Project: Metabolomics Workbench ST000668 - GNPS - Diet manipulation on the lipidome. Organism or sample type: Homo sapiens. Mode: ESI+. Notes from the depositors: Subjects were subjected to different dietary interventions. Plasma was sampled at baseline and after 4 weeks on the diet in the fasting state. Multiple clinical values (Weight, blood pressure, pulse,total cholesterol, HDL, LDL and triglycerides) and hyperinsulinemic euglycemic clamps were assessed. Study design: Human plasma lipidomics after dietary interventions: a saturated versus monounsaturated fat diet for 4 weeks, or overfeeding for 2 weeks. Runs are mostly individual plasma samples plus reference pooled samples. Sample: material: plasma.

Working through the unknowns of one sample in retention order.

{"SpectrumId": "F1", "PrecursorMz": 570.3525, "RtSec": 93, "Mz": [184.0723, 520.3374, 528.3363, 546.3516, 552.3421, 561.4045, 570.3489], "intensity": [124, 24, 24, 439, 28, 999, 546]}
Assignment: Tentative composition C30H53NO7P+.

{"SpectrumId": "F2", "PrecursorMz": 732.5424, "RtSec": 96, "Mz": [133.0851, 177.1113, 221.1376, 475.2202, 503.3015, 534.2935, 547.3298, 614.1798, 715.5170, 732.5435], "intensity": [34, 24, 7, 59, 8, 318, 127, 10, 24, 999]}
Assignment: Likely formula C36H74O13 ([M+NH4]+, ion C36H78NO13+).

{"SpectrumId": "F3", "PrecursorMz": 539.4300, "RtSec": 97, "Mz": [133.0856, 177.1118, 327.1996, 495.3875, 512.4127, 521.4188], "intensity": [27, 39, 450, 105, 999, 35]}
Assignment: Tentative composition C32H59O6+. This scan alone may not settle the call. Much of the strong signal is not assigned to this ion.

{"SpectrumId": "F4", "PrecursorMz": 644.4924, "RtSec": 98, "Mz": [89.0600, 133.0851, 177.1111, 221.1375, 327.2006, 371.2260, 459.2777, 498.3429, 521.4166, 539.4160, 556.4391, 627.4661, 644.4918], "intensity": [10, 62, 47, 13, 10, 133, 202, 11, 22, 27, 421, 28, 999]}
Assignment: Likely formula C32H66O11 ([M+NH4]+, ion C32H70NO11+). Confidence 0.77.
Possible structures for C32H66O11 [M+NH4]+ (probability): CCCCCCCCCCCCOCCOCCOCCOCCOCCOCCOCCOCCOCCOCCO, p=0.45; none of these, p=0.55
Peak assignments: m/z 133.0851 C6H13O3+; m/z 177.1111 C8H17O4+; m/z 371.2260 C16H35O9+; m/z 459.2777 C20H43O11+; m/z 539.4160 C28H59O9+; m/z 627.4661 C32H67O11+ (loss of NH3); m/z 644.4918 C32H70NO11+ precursor

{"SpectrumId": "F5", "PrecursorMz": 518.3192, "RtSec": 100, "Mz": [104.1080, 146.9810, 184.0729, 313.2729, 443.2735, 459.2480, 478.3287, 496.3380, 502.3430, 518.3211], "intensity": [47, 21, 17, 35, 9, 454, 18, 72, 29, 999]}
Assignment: Tentatively the lipid LPC 16:0 (C24H50NO7P, [M+Na]+). Confidence 0.69.
Peak assignments: m/z 104.1080 C5H14NO+; m/z 146.9810 C2H5NaO4P+; m/z 313.2729 C19H37O3+; m/z 459.2480 C21H41NaO7P+ (loss of C3H9N); m/z 518.3211 C24H50NNaO7P+ precursor

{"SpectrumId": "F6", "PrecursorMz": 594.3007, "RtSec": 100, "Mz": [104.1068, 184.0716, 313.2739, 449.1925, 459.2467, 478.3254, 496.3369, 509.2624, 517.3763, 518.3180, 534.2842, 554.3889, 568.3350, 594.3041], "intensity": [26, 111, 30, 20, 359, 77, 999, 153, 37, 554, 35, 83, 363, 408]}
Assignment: Tentative composition C29H49NNaO8S+. Confidence 0.50.
Peak assignments: m/z 184.0716 C10H11NNaO+; m/z 496.3369 C29H47NNaO4+ (loss of H2O4S); m/z 594.3041 C29H49NNaO8S+ precursor

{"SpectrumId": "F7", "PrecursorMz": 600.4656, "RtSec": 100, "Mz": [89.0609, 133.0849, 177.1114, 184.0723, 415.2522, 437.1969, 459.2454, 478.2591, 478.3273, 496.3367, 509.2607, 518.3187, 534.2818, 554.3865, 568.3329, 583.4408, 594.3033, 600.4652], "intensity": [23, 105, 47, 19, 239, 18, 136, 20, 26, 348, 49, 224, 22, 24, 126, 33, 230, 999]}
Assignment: Composition C30H66NO10+; not identified further.

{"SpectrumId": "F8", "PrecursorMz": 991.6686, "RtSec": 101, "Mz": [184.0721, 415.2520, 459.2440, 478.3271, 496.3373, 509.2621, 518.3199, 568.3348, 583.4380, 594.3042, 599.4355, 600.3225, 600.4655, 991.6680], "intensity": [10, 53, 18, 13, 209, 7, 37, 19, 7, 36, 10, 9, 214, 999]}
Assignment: Tentatively the lipid LPC 16:0 (C24H50NO7P, [2M+H]+). This ion alone may not settle the call. Confidence 0.69.
Peak assignments: m/z 184.0721 C5H15NO4P+; m/z 991.6680 C48H101N2O14P2+ precursor

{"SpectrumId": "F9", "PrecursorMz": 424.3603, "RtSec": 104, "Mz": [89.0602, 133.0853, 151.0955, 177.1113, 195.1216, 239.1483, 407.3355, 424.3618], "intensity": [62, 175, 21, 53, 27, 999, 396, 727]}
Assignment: Likely Laureth-5, CCCCCCCCCCCCOCCOCCOCCOCCOCCO or a close isomer (C22H46O6, [M+NH4]+). Likely class: Organooxygen compounds. Confidence 0.78.
Possible structures for C22H46O6 [M+NH4]+ (probability): Laureth-5, CCCCCCCCCCCCOCCOCCOCCOCCOCCO, p=0.78; CCCCCCCCCCC(C)OCCOCCOCCOCCOCCO, p=0.04; none of these, p=0.18
Peak assignments: m/z 239.1483 C10H23O6+; m/z 407.3355 C22H47O6+ (loss of NH3); m/z 424.3618 C22H50NO6+ precursor

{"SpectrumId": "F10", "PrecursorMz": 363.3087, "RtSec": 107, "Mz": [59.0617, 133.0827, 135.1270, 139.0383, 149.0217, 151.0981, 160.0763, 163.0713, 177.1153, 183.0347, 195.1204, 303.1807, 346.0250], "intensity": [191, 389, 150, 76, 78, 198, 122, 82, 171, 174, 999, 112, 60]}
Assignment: Composition C20H43O5+; not identified further. Much of the strong signal is not assigned to this ion.

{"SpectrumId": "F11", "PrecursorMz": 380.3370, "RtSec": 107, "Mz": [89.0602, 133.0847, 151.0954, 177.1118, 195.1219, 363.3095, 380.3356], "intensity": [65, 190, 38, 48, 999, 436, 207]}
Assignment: Likely 3,6,9,12-Tetraoxatetracosan-1-ol, CCCCCCCCCCCCOCCOCCOCCOCCO or a close isomer (C20H42O5, [M+NH4]+). Likely class: Organooxygen compounds. Confidence 0.79.
Possible structures for C20H42O5 [M+NH4]+ (probability): 3,6,9,12-Tetraoxatetracosan-1-ol, CCCCCCCCCCCCOCCOCCOCCOCCO, p=0.79; 2-[2-[2-[2-(3-methylundecoxy)ethoxy]ethoxy]ethoxy]ethanol, CCCCCCCCC(C)CCOCCOCCOCCOCCO, p=0.04; none of these, p=0.17
Peak assignments: m/z 195.1219 C8H19O5+; m/z 363.3095 C20H43O5+ (loss of NH3); m/z 380.3356 C20H46NO5+ precursor

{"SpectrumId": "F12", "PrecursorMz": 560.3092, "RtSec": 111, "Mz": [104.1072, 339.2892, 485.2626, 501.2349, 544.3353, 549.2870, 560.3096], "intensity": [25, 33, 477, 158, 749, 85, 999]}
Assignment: Composition C26H52KNO7P+; not identified further. This ion alone may not settle the call.

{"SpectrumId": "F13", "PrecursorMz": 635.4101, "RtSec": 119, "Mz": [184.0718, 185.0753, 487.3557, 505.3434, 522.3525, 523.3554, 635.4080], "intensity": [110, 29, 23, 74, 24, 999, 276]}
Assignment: Tentative composition C31H64KO10+. This ion alone may not settle the call. Much of the strong signal is not assigned to this ion.

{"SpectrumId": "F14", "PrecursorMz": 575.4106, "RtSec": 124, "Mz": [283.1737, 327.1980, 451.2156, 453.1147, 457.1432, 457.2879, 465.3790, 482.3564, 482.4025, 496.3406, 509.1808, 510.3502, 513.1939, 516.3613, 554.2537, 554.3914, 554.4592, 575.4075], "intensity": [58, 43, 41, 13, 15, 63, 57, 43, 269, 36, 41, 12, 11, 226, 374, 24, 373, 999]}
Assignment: Composition C29H60NaO9+; not identified further. This ion alone may not settle the call.

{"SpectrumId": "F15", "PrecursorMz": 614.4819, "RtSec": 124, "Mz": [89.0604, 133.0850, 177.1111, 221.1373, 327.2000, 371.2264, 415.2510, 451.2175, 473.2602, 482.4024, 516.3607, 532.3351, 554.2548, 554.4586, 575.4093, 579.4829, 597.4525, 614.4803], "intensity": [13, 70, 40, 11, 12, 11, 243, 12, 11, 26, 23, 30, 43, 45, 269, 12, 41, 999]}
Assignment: Likely formula C31H64O10 ([M+NH4]+, ion C31H68NO10+). Confidence 0.93.
Possible structures for C31H64O10 [M+NH4]+ (probability): CCCCCCCCCCCC(C)OCCOCCOCCOCCOCCOCCOCCOCCOCCO (in silico), p=0.07; CCCCCCCCCCCCCOCCOCCOCCOCCOCCOCCOCCOCCOCCO, p=0.06; CCCCCCCC(CCCCC)OCCOCCOCCOCCOCCOCCOCCOCCOCCO, p=0.03; CC(C)CCCCCCCCCCOCCOCCOCCOCCOCCOCCOCCOCCOCCO, p=0.03; none of these, p=0.81
Peak assignments: m/z 89.0604 C4H9O2+; m/z 133.0850 C6H13O3+; m/z 177.1111 C8H17O4+; m/z 221.1373 C10H21O5+; m/z 327.2000 C14H31O8+; m/z 371.2264 C16H35O9+; m/z 415.2510 C18H39O10+; m/z 597.4525 C31H65O10+ (loss of NH3); m/z 614.4803 C31H68NO10+ precursor
